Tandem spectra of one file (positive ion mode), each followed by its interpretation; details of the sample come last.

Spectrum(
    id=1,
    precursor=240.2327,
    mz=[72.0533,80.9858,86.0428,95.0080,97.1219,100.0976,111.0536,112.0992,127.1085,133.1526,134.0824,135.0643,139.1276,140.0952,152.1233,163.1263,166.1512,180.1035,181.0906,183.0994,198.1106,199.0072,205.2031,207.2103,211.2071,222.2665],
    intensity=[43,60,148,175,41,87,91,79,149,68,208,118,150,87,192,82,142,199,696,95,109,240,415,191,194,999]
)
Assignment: Tentative composition C15H30NO+. Some main peaks are unassigned, so the spectrum may be mixed. It comes off at 37.8 min.

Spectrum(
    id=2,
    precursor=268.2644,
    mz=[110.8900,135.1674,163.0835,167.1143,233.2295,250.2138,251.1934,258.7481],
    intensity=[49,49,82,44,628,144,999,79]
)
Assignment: The ion is C17H34NO+. This scan alone may not settle the call. Some main peaks are unassigned, so the spectrum may be mixed. It comes off at 37.7 min.

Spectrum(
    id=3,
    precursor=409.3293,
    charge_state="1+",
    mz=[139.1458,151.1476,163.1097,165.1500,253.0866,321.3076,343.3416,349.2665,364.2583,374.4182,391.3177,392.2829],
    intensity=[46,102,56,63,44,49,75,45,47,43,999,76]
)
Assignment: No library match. Candidate ion formulas, none certain: C23H46NaO4+ 0.37. Losses from the precursor: H2O to 391.3177. It comes off at 38.4 min.

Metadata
Organism or sample type: Homo sapiens
MS platform: LTQ Orbitrap Velos
Method: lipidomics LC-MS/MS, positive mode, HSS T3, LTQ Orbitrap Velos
Treatment: mock infection (no virus)
Material: primary lung fibroblasts
Time: 36 h
Study: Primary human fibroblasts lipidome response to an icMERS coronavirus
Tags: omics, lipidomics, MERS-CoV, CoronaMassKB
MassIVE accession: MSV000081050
